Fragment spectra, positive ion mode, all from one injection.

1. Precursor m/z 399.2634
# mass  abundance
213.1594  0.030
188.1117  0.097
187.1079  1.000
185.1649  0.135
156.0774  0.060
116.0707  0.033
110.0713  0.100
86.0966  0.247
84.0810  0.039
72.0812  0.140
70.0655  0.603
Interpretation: Tentative formulas, best first: C24H35N2O3+, score 0.54. If right, neutral C24H34N2O3, [M+H]+. Assuming C24H35N2O3+: peaks explained: 187.1079 C8H15N2O3+, 185.1649 C10H21N2O+, 86.0966 C5H12N+, 72.0812 C4H10N+, 70.0655 C4H8N+. Eluted at 1.5 min.

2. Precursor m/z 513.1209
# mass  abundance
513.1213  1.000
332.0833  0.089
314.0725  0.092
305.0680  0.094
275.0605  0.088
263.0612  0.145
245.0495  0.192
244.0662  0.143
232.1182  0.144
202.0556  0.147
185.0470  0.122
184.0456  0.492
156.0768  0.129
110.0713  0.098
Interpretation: Fragments with one fitting formula: 156.0768 C6H10N3O2+, 110.0713 C5H8N3+. Tentative formulas, best first: C16H26N4O13P+, score 0.12. Eluted at 0.3 min.

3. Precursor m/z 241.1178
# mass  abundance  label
235.1185  0.045
198.1319  0.061
197.1285  0.445  C10H17N2O2+ (CO2 lost)
192.0783  0.119
181.0859  0.195  C10H13O3+ (CH4N2O lost)
156.0770  0.115
135.1001  0.108
134.0965  1.000  C9H12N+
130.0863  0.170  C6H12NO2+
129.1024  0.059  C6H13N2O+
110.0714  0.070
86.0966  0.207  C5H12N+
84.0809  0.310  C5H10N+
70.0655  0.068  C4H8N+
Interpretation: Likely formula C11H16N2O4 ([M+H]+, ion C11H17N2O4+). Likely class: Carboxylic acids and derivatives. (p = 0.88). Eluted at 1.4 min.
Ranked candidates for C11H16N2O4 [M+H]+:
12% NC(CCCCn1cccc1C(=O)O)C(=O)O (in silico)
88% other

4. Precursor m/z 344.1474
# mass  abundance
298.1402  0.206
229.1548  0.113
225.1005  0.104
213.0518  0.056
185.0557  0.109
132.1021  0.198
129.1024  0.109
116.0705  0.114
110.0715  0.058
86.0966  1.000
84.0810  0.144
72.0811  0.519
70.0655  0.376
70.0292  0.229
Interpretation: Fragments with one fitting formula: 132.1021 C6H14NO2+, 129.1024 C6H13N2O+, 116.0705 C5H10NO2+, 86.0966 C5H12N+, 84.0810 C5H10N+, 72.0811 C4H10N+, 70.0655 C4H8N+, 70.0292 C3H4NO+. Eluted at 1.1 min.

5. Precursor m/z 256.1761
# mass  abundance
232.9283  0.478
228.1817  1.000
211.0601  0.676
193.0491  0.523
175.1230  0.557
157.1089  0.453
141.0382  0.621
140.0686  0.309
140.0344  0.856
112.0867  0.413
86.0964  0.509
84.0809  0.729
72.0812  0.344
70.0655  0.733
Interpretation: Ion formula probably C10H26NO6+. This spectrum alone may not be enough to confirm it. Eluted at 0.8 min.

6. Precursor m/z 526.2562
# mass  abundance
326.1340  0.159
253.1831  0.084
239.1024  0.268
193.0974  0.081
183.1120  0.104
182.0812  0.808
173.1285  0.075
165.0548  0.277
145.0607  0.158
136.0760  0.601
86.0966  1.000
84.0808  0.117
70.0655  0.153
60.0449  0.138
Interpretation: Fragments with one fitting formula: 145.0607 C5H9N2O3+, 136.0760 C8H10NO+, 86.0966 C5H12N+, 84.0808 C5H10N+, 70.0655 C4H8N+, 60.0449 C2H6NO+. Eluted at 1.4 min.

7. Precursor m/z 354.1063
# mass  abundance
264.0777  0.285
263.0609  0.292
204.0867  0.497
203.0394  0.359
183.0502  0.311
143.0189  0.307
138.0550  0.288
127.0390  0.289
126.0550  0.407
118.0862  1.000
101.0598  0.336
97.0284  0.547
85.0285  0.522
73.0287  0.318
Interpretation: Fragments with one fitting formula: 138.0550 C7H8NO2+, 127.0390 C6H7O3+, 126.0550 C6H8NO2+, 118.0862 C5H12NO2+, 101.0598 C5H9O2+, 97.0284 C5H5O2+, 85.0285 C4H5O2+, 73.0287 C3H5O2+. Eluted at 0.3 min.

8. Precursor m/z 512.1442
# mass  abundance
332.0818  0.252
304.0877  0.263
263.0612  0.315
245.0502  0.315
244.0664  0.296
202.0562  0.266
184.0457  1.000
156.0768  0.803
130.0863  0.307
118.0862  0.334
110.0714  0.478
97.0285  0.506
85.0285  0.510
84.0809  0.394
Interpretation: Mass differences fit C6H12O6 to 332.0818. Fragments with one fitting formula: 156.0768 C6H10N3O2+, 130.0863 C6H12NO2+, 118.0862 C5H12NO2+, 110.0714 C5H8N3+, 97.0285 C5H5O2+, 85.0285 C4H5O2+, 84.0809 C5H10N+. Eluted at 0.3 min.

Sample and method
Sample origin: Mus musculus
Mass spectrometer: Q Exactive
Study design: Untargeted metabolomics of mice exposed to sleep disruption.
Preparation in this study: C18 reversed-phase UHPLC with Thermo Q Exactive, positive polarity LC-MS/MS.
Strain: C57BL/6N
Method: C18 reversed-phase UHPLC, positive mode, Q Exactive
Treatment: sleep disruption (group not specified)
Dataset: ONR MouseStudy
Keywords: Sleep disruption
